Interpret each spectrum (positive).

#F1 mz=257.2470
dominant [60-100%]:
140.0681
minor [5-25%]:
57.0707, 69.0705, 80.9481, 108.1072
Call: Ion formula C16H33O2+; adduct and structure open. A better scan would help confirm this. Much of the strong signal is not assigned to this ion. Eluted at 8.2 min.

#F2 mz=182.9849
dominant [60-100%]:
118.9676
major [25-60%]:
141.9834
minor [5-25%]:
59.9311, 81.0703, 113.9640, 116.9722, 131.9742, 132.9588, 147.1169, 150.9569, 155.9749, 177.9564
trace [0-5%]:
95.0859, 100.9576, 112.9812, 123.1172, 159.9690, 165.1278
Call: Likely inorganic or metal-containing ion. Estimated probability 0.80. Eluted at 8.1 min.

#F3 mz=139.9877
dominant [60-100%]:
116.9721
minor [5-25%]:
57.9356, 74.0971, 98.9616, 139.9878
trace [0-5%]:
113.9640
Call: Likely inorganic or metal-containing ion. A better scan would help confirm this. Estimated probability 0.78. Eluted at 8.1 min.

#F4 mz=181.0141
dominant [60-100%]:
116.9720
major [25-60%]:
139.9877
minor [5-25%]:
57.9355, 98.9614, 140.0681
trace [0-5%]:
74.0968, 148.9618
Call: Likely inorganic or metal-containing ion. Estimated probability 0.80. Eluted at 8.2 min.

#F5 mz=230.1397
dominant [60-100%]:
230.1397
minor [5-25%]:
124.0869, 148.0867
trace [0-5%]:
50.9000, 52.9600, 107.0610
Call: Tentative composition C12H16N5+. Estimated probability 0.88. Eluted at 8.2 min.
Assigned peaks: 230.1397 C12H16N5+ precursor | 148.0867 C8H10N3+ loss of C4H6N2 | 124.0869 C6H10N3+ loss of C6H6N2 | 107.0610 C6H7N2+ loss of C6H9N3

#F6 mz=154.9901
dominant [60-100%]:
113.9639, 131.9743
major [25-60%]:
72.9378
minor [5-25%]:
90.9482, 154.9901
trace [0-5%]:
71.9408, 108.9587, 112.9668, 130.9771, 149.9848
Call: Likely inorganic or metal-containing ion. Estimated probability 0.80. Eluted at 8.2 min.

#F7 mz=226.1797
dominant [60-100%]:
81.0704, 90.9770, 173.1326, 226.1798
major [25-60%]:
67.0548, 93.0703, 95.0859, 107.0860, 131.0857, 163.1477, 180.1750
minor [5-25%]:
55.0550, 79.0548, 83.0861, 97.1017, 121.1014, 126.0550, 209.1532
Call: Ion formula C13H24NO2+; adduct and structure open. Estimated probability 1.00. Eluted at 8.1 min.
Assigned peaks: 226.1798 C13H24NO2+ precursor | 209.1532 C13H21O2+ loss of NH3 | 180.1750 C12H22N+ loss of CH2O2 | 173.1326 C13H17+ loss of 2 H2O + NH3 | 163.1477 C12H19+ loss of CH5NO2 | 131.0857 C10H11+ loss of C3H13NO2 | 126.0550 C6H8NO2+ loss of C7H16 | 121.1014 C9H13+ loss of C4H11NO2 | 107.0860 C8H11+ loss of C5H13NO2 | 97.1017 C7H13+ loss of C6H11NO2 | 95.0859 C7H11+ loss of C6H13NO2 | 93.0703 C7H9+ loss of C6H15NO2 | 83.0861 C6H11+ loss of C7H13NO2 | 81.0704 C6H9+ loss of C7H15NO2 | 79.0548 C6H7+ loss of C7H17NO2 | 67.0548 C5H7+ loss of C8H17NO2 | 55.0550 C4H7+ loss of C9H17NO2

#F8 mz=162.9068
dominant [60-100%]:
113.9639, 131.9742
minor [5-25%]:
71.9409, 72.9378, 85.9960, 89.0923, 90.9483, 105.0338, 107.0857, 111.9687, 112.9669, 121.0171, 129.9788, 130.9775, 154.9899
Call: Likely inorganic or metal-containing ion. Estimated probability 0.80. Eluted at 8.2 min.

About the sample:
Sample origin: Rattus norvegicus
Mass spectrometer: Q Exactive
Preparation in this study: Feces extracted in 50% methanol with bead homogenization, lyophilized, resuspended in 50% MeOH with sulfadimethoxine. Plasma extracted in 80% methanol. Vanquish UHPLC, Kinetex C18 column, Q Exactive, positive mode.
Material: feces
Treatment: control diet
Latitude and longitude as deposited: 42.06 N, 87.67 W
Method: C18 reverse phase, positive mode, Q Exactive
Strain: Sprague Dawley
Time: time point 1
Extract: methanol-water methanol-water (1:1)
Data set: ONR Primary - Stool and Plasma
Accession: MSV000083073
